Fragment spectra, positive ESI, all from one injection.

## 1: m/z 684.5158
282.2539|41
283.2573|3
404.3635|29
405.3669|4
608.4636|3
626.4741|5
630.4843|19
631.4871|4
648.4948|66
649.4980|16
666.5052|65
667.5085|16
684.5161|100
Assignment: Losses from the precursor: H2O to 666.5052, 2 H2O to 648.4948, 3 H2O to 630.4843. It comes off at 5.2 min.

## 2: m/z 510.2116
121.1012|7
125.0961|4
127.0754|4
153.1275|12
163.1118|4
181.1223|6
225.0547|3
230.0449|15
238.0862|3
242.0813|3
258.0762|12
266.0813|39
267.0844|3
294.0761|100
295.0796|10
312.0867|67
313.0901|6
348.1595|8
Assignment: Ion C28H32NO8+, likely [M+H]+ of C28H31NO8; structure open. Estimated probability 0.85. It comes off at 5.2 min.
Peak assignments: 121.1012: C9H13+; 153.1275: C10H17O+; 181.1223: C11H17O2+; 230.0449: C12H8NO4+; 258.0762: C14H12NO4+; 266.0813: C16H12NO3+; 294.0761: C17H12NO4+; 312.0867: C17H14NO5+; 348.1595: C22H22NO3+

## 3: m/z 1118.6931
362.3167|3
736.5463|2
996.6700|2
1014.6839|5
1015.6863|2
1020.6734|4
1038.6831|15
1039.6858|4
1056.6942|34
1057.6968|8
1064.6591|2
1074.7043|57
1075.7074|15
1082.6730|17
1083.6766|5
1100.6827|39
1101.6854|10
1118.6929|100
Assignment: Losses from the precursor: H2O to 1100.6827, 2 H2O to 1082.6730, CO2 to 1074.7043. It comes off at 5.3 min.

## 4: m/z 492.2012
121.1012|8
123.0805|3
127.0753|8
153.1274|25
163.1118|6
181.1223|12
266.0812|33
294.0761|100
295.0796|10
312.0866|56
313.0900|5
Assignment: Ion C28H30NO7+, likely [M+H]+ of C28H29NO7; structure open. Estimated probability 0.72. It comes off at 5.2 min.
Peak assignments: 121.1012: C9H13+; 127.0753: C7H11O2+; 153.1274: C10H17O+; 163.1118: C11H15O+; 181.1223: C11H17O2+; 266.0812: C16H12NO3+; 294.0761: C17H12NO4+; 312.0866: C17H14NO5+

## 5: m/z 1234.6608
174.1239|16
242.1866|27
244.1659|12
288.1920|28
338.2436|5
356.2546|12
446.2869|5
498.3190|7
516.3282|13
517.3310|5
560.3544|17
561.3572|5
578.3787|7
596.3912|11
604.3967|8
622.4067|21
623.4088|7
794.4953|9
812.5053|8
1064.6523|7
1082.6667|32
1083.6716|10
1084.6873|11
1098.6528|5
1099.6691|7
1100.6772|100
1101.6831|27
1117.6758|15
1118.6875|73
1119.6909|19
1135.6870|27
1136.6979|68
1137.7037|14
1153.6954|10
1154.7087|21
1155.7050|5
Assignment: [M+H]+ of C63H99N3O19S; a weak lead is CC(=CC=CC=CCCC=CC(C)C(O)C(C)C(O)C=CC=CC=CC=CC=CC=CCC(OS(=O)(=O)O)C(C)C(=O)CC(O)CC(O)C=CCC(O)CC(O)CC(O)C1OC1CC(O)CC(O)C=CCC(O)CC(O)CCCN=C(N)N)C(=O)O or something close to it. Estimated probability 0.51. It comes off at 5.0 min.
Chance of each structure for C63H99N3O19S [M+H]+: 0.10 CC(=CC=CC=CCCC=CC(C)C(O)C(C)C(O)C=CC=CC=CC=CC=CC=CCC(OS(=O)(=O)O)C(C)C(=O)CC(O)CC(O)C=CCC(O)CC(O)CC(O)C1OC1CC(O)CC(O)C=CCC(O)CC(O)CCCN=C(N)N)C(=O)O; 0.05 CC(=CC=CC=CCCC=CC(C)C(O)C(C)C(O)C=CC=CC=CC=CC=CC=CC(OS(=O)(=O)O)C(C)C1(C(O)CC(O)C=CCC(O)CC(O)CC(O)C=CCC(O)CC(O)C=CCC(O)CC(O)CCCN=C(N)N)OCCO1)C(=O)O; 0.85 not listed
Peak assignments: 174.1239: C7H16N3O2+; 242.1866: C12H24N3O2+; 244.1659: C11H22N3O3+; 288.1920: C13H26N3O4+; 338.2436: C18H32N3O3+; 356.2546: C18H34N3O4+; 1117.6758: C60H97N2O17+; 1118.6875: C60H98N2O17+•; 1135.6870: C60H99N2O18+; 1136.6979: C63H98N3O15+; 1154.7087: C63H100N3O16+

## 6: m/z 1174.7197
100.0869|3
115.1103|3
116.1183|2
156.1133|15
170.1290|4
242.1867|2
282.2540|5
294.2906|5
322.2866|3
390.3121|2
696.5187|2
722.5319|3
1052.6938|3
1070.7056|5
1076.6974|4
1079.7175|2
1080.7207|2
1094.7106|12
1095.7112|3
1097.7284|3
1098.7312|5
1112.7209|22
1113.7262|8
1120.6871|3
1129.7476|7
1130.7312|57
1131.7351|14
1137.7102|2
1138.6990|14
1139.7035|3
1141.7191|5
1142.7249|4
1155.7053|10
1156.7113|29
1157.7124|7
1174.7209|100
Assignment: Losses from the precursor: H2O to 1156.7113, 2 H2O to 1138.6990, CO2 to 1130.7312. Fragments with one fitting formula: 170.1290 C8H16N3O+, 156.1133 C7H14N3O+, 100.0869 C4H10N3+. It comes off at 5.3 min.

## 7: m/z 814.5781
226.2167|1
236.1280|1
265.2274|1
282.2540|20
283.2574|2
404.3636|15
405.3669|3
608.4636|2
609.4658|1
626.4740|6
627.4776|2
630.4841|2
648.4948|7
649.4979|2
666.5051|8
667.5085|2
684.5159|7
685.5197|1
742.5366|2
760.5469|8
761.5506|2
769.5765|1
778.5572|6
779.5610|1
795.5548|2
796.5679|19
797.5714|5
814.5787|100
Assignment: Losses from the precursor: H2O to 796.5679, 2 H2O to 778.5572, 3 H2O to 760.5469. It comes off at 5.3 min.

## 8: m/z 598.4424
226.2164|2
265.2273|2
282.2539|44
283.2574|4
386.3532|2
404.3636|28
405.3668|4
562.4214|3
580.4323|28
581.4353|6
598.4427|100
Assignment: Ion C32H60N3O7+, likely [M+H]+ of C32H59N3O7; structure open. Estimated probability 0.74. It comes off at 5.3 min.
Peak assignments: 226.2164: C14H28NO+; 265.2273: C16H29N2O+; 282.2539: C16H32N3O+; 404.3636: C25H46N3O+; 562.4214: C32H56N3O5+; 580.4323: C32H58N3O6+; 598.4427: C32H60N3O7+ precursor

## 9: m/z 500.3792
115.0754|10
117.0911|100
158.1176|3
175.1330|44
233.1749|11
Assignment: [M+NH4]+ of C24H50O9, probably PPG (8), CC(O)COC(C)COC(C)COC(C)COC(C)COC(C)COC(C)COC(C)CO. Estimated probability 0.77. It comes off at 5.0 min.
Chance of each structure for C24H50O9 [M+NH4]+: 0.77 PPG (8), CC(O)COC(C)COC(C)COC(C)COC(C)COC(C)COC(C)COC(C)CO; 0.05 OCCCOCCCOCCCOCCCOCCCOCCCOCCCOCCCO; 0.04 CC(O)COC(C)COC(C)COC(C)COCC(C)OCC(C)OCC(C)OCC(C)O; 0.14 not listed
Peak assignments: 115.0754: C6H11O2+; 117.0911: C6H13O2+; 175.1330: C9H19O3+; 233.1749: C12H25O4+

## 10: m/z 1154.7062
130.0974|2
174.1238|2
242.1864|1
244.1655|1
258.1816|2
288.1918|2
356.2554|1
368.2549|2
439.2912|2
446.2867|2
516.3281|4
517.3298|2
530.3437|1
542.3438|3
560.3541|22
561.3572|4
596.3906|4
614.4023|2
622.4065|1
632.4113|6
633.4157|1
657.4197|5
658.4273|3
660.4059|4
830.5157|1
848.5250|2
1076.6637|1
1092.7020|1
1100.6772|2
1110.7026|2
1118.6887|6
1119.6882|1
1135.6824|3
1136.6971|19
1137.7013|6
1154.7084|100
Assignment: Ion C63H100N3O16+, likely [M+H]+ of C63H99N3O16; structure open. It comes off at 5.3 min.

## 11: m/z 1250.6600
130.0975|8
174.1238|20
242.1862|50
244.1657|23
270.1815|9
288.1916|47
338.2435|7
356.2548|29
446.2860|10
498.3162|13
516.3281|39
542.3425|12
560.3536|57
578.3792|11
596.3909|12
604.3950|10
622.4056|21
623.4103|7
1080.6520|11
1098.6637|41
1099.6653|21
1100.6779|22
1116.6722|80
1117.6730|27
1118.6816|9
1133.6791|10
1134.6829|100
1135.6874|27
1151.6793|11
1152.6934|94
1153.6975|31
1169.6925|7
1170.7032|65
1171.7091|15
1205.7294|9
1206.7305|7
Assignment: Losses from the precursor: SO3 to 1170.7032. Fragments with one fitting formula: 174.1238 C7H16N3O2+, 130.0975 C5H12N3O+. It comes off at 5.2 min.

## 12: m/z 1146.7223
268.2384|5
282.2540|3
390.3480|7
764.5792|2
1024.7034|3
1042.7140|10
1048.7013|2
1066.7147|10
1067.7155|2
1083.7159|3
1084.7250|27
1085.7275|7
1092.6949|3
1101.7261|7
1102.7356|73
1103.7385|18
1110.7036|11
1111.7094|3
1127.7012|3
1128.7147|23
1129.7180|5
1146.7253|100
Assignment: Best ion formula, uncertain: C58H104N3O19+. Another ion of the same compound would help confirm this. Estimated probability 0.56. It comes off at 5.3 min.
Peak assignments: 268.2384: C15H30N3O+; 390.3480: C24H44N3O+; 1042.7140: C55H100N3O15+; 1066.7147: C57H100N3O15+; 1084.7250: C57H102N3O16+; 1092.6949: C58H98N3O16+; 1102.7356: C57H104N3O17+; 1110.7036: C58H100N3O17+; 1128.7147: C58H102N3O18+; 1146.7253: C58H104N3O19+ precursor

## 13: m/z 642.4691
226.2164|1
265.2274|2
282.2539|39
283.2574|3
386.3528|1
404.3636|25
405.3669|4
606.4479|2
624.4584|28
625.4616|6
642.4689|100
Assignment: Best ion formula, uncertain: C34H64N3O8+. Estimated probability 0.53. It comes off at 5.2 min.
Peak assignments: 265.2274: C16H29N2O+; 282.2539: C16H32N3O+; 404.3636: C25H46N3O+; 606.4479: C34H60N3O6+; 624.4584: C34H62N3O7+; 642.4689: C34H64N3O8+ precursor

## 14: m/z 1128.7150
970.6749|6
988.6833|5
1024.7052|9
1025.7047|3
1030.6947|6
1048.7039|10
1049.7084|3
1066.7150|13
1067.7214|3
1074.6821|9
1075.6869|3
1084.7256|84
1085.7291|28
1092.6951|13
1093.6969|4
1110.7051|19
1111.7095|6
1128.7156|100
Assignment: Best ion formula, uncertain: C58H102N3O18+. Estimated probability 0.58. It comes off at 5.1 min.
Peak assignments: 988.6833: C55H94N3O12+; 1024.7052: C55H98N3O14+; 1030.6947: C57H96N3O13+; 1048.7039: C57H98N3O14+; 1066.7150: C57H100N3O15+; 1074.6821: C58H96N3O15+; 1084.7256: C57H102N3O16+; 1092.6951: C58H98N3O16+; 1110.7051: C58H100N3O17+; 1128.7156: C58H102N3O18+ precursor

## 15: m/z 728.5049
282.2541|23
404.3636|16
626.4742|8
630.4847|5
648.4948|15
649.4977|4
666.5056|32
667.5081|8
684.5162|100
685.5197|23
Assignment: Losses from the precursor: CO2 to 684.5162. Candidate ion formulas, none certain: C38H70N3O10+ (83% of fragment height). It comes off at 5.2 min.

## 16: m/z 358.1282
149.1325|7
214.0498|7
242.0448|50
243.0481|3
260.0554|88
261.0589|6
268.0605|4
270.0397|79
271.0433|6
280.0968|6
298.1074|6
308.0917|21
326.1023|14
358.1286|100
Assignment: Ion C19H20NO6+, likely [M+H]+ of C19H19NO6; structure open. Estimated probability 0.75. It comes off at 5.2 min.
Peak assignments: 214.0498: C12H8NO3+; 242.0448: C13H8NO4+; 260.0554: C13H10NO5+; 268.0605: C15H10NO4+; 270.0397: C14H8NO5+; 280.0968: C17H14NO3+; 298.1074: C17H16NO4+; 308.0917: C18H14NO4+; 326.1023: C18H16NO5+; 358.1286: C19H20NO6+ precursor

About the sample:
Organism or sample type: Streptomyces sp.
Mass spectrometer: Q Exactive
Study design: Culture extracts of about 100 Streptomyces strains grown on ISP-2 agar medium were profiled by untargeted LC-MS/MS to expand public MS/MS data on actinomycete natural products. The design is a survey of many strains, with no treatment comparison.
Run details: extract: methanol; material: culture extract; time: 14 days; medium: ISP-2 agar; method: C18 reversed phase, positive mode DDA, Q Exactive
Study: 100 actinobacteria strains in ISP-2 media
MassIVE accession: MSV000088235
